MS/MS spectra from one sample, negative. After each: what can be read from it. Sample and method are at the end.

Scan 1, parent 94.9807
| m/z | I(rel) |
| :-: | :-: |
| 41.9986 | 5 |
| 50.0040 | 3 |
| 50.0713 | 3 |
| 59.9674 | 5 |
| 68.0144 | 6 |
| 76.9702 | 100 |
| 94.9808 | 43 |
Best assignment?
The ion is CH3O3S-. This scan alone may not settle the call. (p = 0.90). Elutes at 19.5 min. Collision energy 77.
Ranked candidates for CH4O3S [M-H]-: Methanesulfonic acid, CS(=O)(=O)O: 10%; C=S(=O)(O)O: 3%; other: 87%
Fragment ions: 94.9808 precursor; 76.9702 CHO2S- (loss of H2O)

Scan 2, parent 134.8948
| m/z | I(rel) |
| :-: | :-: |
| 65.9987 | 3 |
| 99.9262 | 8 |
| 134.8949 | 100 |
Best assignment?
Likely inorganic or metal-containing ion. This scan alone may not settle the call. (p = 0.78) The spectrum may be mixed. Elutes at 19.5 min. Collision energy 77.

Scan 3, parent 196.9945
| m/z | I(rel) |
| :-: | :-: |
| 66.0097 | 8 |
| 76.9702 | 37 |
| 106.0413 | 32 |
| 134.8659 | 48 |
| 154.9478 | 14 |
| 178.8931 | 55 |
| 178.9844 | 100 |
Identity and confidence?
Likely inorganic or metal-containing ion. (p = 0.80) The spectrum may be mixed. Elutes at 19.5 min. Collision energy 77.

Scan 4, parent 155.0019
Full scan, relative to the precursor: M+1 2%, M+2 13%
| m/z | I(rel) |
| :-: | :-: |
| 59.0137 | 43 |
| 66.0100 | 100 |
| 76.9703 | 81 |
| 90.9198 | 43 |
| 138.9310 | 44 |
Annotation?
Tentative composition C3H7O5S-. This scan alone may not settle the call. Elutes at 19.6 min. Collision energy 77.

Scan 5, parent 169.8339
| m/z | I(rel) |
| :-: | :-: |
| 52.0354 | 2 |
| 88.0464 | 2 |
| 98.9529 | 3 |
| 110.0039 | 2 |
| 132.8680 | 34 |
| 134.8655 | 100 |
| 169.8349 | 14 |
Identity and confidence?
Likely inorganic or metal-containing ion. This scan alone may not settle the call. (p = 0.78). Elutes at 19.6 min. Collision energy 77.

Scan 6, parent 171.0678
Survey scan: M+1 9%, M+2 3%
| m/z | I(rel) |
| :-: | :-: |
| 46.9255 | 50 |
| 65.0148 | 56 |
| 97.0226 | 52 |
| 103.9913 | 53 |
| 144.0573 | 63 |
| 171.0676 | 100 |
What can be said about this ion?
Tentative composition C9H7N4-. Elutes at 19.6 min. Collision energy 77.

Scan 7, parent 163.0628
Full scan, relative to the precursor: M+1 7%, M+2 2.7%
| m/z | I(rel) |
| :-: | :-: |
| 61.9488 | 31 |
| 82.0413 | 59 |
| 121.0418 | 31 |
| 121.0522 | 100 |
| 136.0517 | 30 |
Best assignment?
C7H7N4O-; most likely C7H8N4O as [M-H]-. No structure assigned. (p = 0.88). Elutes at 19.6 min. Collision energy 77.
Ranked candidates for C7H8N4O [M-H]-: 5,6-dimethyl-1,2-dihydropyrazolo[3,4-b]pyrazin-3-one, Cc1nc2[nH][nH]c(=O)c2nc1C: 26%; 2-amino-5-methyl-6H-pyrazolo[1,5-a]pyrimidin-7-one, CC1=Nc2cc(N)nn2C(=O)C1: 10%; 7-ethyl-1H-[1,2,4]triazolo[4,3-a]pyrimidin-5-one, CCc1cc(=O)n2cn[nH]c2n1: 4%; other: 60%
Fragment ions: 136.0517 C6H6N3O- (loss of HCN); 121.0522 C5H5N4- (loss of C2H2O); 121.0418 C6H5N2O- (loss of CH2N2); 82.0413 C3H4N3- (loss of C4H3NO)

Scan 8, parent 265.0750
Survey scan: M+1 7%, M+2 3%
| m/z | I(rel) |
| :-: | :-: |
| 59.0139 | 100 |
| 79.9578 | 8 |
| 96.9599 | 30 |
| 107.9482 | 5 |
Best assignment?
The ion is C10H17O6S-. This scan alone may not settle the call. (p = 0.92). Elutes at 19.6 min. Collision energy 77.
Fragment ions: 96.9599 HO4S-; 59.0139 C2H3O2-

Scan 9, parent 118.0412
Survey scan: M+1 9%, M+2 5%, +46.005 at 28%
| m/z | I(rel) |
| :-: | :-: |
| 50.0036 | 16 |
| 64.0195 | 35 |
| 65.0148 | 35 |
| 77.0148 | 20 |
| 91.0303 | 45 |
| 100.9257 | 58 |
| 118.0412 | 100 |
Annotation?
C6H4N3-; most likely C6H5N3 as [M-H]-. No structure assigned. (p = 0.98). Elutes at 19.6 min. Collision energy 77.
Ranked candidates for C6H5N3 [M-H]-: 5H-pyrrolo[2,3-b]pyrazine, c1cnc2[nH]ccc2n1: 7%; propane-1,1,3-tricarbonitrile, N#CCCC(C#N)C#N: 5%; Pyrazolopyrimidine, c1cnc2ccnn2c1: 3%; other: 85%
Fragment ions: 118.0412 precursor; 91.0303 C5H3N2- (loss of HCN); 77.0148 C4HN2- (loss of C2H3N); 65.0148 C3HN2- (loss of C3H3N); 64.0195 C4H2N- (loss of C2H2N2); 50.0036 C3N- (loss of C3H4N2)

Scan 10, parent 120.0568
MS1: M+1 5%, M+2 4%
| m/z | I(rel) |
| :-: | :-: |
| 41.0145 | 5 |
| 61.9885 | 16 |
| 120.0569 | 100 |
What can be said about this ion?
The ion is C6H6N3-. This scan alone may not settle the call. Elutes at 19.6 min. Collision energy 77.

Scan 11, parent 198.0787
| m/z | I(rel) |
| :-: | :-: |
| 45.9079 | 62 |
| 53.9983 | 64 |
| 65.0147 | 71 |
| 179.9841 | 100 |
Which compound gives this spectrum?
The ion is C10H8N5-. This scan alone may not settle the call. Much of the strong signal is not assigned to this ion. Elutes at 19.6 min. Collision energy 77.

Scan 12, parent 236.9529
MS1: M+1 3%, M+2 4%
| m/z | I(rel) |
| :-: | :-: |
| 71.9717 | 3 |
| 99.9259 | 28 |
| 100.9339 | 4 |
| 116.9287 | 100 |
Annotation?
Likely inorganic or metal-containing ion. This scan alone may not settle the call. (p = 0.78). Elutes at 19.6 min. Collision energy 77.

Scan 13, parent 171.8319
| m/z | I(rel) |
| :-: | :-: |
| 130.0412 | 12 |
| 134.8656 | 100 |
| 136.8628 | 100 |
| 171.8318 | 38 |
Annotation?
Likely inorganic or metal-containing ion. This scan alone may not settle the call. (p = 0.78). Elutes at 19.6 min. Collision energy 77.

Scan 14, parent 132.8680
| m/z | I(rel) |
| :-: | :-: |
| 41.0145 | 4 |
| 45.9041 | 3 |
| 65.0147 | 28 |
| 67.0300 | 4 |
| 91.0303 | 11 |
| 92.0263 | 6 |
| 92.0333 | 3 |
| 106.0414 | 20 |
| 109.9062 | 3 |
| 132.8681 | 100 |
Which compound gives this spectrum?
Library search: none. Formula: undetermined. Elutes at 19.6 min. Collision energy 77.

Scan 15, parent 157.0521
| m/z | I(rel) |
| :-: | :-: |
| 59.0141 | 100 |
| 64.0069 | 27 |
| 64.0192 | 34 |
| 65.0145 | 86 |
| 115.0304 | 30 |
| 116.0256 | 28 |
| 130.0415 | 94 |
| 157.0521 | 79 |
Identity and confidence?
C8H5N4-; most likely C8H6N4 as [M-H]-. No structure assigned. (p = 0.91) The spectrum may be mixed. Elutes at 19.6 min. Collision energy 77.
Ranked candidates for C8H6N4 [M-H]-: [3-(cyanoamino)phenyl]cyanamide, N#CNc1cccc(NC#N)c1: 6%; [2-(cyanoamino)phenyl]cyanamide, N#CNc1ccccc1NC#N: 6%; quinoxaline-2,3-diimine, N=C1N=c2ccccc2=NC1=N: 5%; [4-(cyanoamino)phenyl]cyanamide, N#CNc1ccc(NC#N)cc1: 4%; other: 79%
Fragment ions: 157.0521 precursor; 130.0415 C7H4N3- (loss of HCN); 65.0145 C3HN2- (loss of C5H4N2); 64.0192 C4H2N- (loss of C4H3N3); 64.0069 C3N2-•

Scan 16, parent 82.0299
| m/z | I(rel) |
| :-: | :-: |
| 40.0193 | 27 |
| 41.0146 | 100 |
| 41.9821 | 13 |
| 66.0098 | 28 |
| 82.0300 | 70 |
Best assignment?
Tentative composition C4H4NO-. This scan alone may not settle the call. The spectrum may be mixed. Elutes at 19.6 min. Collision energy 77.

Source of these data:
Species: Escherichia coli
Mass spectrometer: Thermo Orbitrap Exploris 240
Dose: 4x MIC
Time: 0 h
Strain: clinical isolate
Material: bacterial cell pellet
Project: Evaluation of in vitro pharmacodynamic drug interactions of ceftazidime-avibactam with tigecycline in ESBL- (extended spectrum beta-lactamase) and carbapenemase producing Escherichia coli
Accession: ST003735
